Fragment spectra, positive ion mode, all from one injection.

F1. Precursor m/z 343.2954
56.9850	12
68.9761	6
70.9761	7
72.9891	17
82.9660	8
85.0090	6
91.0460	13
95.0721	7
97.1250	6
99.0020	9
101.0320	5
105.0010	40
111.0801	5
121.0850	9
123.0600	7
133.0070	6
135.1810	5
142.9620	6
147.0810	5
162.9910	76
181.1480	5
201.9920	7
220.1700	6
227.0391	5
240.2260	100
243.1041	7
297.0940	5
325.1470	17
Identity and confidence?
Best ion formula, uncertain: C19H39N2O3+. Some main peaks are unassigned, so the spectrum may be mixed. RT 760 s.

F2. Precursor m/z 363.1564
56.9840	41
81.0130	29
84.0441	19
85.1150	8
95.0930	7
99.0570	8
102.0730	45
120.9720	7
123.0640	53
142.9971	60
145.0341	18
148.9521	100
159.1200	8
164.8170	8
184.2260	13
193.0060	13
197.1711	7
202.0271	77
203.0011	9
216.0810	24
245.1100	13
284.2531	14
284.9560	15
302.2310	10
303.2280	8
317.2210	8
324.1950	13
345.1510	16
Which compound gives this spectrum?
Best ion formula, uncertain: C21H24NaO4+. This ion alone may not settle the call. Some main peaks are unassigned, so the spectrum may be mixed. RT 760 s.

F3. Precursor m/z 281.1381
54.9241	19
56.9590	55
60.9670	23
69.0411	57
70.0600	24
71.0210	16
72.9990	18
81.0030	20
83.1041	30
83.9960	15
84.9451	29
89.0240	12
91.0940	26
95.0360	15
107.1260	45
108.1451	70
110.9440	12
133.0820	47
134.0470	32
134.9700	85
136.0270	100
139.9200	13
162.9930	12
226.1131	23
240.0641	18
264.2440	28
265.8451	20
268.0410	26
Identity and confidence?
Composition C15H21O5+; not identified further. A better scan would help confirm this. Some main peaks are unassigned, so the spectrum may be mixed. RT 760 s.

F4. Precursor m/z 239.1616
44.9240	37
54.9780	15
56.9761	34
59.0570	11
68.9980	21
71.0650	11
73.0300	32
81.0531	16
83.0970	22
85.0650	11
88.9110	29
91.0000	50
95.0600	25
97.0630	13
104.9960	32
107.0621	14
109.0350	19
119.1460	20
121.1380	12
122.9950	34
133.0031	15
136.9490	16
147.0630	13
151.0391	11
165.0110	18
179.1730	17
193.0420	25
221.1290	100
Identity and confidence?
Formula: undetermined. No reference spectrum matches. RT 760 s.

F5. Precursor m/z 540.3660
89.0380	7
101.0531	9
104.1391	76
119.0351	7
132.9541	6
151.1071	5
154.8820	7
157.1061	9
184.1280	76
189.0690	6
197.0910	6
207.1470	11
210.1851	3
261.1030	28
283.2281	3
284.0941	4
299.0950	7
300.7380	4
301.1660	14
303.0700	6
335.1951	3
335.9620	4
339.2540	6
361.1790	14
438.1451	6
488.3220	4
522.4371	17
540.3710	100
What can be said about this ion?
Formula: undetermined. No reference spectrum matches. RT 760 s.

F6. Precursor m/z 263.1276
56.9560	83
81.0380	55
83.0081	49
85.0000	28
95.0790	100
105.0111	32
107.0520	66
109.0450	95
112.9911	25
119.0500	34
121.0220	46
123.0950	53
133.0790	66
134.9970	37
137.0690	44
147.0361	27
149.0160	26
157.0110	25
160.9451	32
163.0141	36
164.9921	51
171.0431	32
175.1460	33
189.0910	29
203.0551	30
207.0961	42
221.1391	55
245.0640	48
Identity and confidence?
Best ion formula, uncertain: C15H19O4+. A better scan would help confirm this. Some main peaks are unassigned, so the spectrum may be mixed. RT 761 s.

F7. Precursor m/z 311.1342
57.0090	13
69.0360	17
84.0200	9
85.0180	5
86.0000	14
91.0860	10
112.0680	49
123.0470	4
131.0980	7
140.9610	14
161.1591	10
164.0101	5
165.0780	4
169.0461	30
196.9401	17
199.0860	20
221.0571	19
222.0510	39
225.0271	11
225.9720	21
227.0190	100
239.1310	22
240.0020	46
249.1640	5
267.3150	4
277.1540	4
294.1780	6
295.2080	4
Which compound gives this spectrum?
Reads as siloxane background ion. A better scan would help confirm this. Estimated probability 0.93. RT 761 s.

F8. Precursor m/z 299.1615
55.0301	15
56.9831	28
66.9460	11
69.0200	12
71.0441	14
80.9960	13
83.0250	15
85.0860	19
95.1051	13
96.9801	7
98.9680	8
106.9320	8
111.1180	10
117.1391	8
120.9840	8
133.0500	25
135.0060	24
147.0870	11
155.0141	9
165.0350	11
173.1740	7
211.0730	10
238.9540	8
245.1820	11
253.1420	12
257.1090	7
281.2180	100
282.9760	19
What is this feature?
Composition C17H24NaO3+; not identified further. This ion alone may not settle the call. RT 762 s.

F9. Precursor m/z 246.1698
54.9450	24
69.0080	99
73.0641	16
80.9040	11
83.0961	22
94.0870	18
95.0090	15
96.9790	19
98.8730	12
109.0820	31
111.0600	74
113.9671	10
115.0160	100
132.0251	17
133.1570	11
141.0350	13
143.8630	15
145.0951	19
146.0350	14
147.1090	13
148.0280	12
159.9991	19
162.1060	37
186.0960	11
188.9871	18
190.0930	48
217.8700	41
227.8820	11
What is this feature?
Best ion formula, uncertain: C12H24NO4+. Some main peaks are unassigned, so the spectrum may be mixed. RT 762 s.

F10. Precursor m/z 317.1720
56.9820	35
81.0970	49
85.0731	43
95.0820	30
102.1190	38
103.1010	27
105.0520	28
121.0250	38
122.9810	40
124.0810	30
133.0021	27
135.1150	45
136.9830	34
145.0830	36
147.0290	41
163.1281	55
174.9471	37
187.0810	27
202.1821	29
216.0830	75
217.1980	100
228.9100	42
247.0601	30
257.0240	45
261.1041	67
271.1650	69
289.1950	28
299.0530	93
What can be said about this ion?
Best ion formula, uncertain: C17H26NaO4+. This ion alone may not settle the call. RT 762 s.

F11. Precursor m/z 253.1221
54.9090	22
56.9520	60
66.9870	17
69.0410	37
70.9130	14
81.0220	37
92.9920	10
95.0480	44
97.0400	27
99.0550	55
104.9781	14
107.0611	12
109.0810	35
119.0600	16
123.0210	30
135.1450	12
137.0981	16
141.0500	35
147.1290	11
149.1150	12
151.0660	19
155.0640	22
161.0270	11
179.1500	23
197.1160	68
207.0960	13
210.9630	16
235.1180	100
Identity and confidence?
Formula: undetermined. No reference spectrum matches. RT 762 s.

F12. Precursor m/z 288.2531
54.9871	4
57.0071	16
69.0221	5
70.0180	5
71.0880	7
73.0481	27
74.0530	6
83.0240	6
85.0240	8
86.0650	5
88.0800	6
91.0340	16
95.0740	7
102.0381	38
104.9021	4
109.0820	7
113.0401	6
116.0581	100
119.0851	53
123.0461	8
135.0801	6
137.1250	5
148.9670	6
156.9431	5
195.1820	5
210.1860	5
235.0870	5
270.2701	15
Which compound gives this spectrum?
Composition C16H34NO3+; not identified further. A better scan would help confirm this. RT 763 s.

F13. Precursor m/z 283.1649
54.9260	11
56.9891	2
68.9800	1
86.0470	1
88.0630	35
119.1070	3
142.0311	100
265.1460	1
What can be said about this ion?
Best ion formula, uncertain: C14H23N2O4+. A better scan would help confirm this. Some main peaks are unassigned, so the spectrum may be mixed. RT 763 s.

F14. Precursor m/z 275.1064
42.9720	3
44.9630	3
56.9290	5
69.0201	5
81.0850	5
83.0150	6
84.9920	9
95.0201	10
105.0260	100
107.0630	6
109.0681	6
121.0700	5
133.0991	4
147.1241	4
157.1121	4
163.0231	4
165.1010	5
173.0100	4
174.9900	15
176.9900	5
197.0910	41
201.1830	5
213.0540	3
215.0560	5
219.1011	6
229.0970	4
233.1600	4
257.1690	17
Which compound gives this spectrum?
Best ion formula, uncertain: C19H15O2+. A better scan would help confirm this. Some main peaks are unassigned, so the spectrum may be mixed. RT 763 s.

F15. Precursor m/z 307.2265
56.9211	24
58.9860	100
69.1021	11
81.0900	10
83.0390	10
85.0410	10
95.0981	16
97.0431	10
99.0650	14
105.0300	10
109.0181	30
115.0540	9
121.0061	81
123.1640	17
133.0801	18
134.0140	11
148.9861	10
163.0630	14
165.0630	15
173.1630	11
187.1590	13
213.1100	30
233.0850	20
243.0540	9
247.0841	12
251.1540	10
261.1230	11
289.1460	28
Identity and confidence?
Formula: undetermined. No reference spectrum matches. RT 763 s.

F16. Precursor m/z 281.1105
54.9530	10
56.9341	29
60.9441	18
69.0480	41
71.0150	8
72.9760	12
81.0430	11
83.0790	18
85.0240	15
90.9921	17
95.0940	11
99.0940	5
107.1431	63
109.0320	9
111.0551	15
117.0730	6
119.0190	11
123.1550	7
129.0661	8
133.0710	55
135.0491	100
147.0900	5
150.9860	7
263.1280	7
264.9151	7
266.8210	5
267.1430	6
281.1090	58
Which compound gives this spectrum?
Formula: undetermined. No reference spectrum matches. RT 763 s.

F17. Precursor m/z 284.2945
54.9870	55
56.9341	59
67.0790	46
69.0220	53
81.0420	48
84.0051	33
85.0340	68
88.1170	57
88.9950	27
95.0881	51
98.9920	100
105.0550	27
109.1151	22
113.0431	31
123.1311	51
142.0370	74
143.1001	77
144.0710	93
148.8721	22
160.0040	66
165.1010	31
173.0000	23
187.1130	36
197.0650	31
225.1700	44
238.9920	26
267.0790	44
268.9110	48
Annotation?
Best ion formula, uncertain: C18H38NO+. Some main peaks are unassigned, so the spectrum may be mixed. RT 764 s.

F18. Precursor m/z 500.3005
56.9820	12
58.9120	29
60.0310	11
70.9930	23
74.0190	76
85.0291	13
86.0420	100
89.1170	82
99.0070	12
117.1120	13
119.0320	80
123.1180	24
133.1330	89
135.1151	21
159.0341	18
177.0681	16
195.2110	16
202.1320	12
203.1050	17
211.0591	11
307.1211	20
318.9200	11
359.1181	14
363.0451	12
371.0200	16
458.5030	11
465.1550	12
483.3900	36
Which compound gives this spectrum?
Formula: undetermined. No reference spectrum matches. RT 764 s.

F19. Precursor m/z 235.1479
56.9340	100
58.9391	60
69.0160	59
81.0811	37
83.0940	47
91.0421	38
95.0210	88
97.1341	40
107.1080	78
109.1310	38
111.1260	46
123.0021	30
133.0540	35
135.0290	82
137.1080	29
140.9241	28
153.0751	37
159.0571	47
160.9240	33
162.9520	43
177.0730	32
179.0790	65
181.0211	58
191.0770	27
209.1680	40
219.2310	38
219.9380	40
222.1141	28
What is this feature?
Best ion formula, uncertain: C18H19+. A better scan would help confirm this. Some main peaks are unassigned, so the spectrum may be mixed. RT 765 s.

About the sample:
Source: Homo sapiens
Mass spectrometer: Orbitrap Eclipse
Study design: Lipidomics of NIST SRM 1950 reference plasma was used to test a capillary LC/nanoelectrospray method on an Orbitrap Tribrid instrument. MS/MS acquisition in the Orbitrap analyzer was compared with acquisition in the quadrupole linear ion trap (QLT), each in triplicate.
Method: MS/MS in quadrupole linear ion trap
Material: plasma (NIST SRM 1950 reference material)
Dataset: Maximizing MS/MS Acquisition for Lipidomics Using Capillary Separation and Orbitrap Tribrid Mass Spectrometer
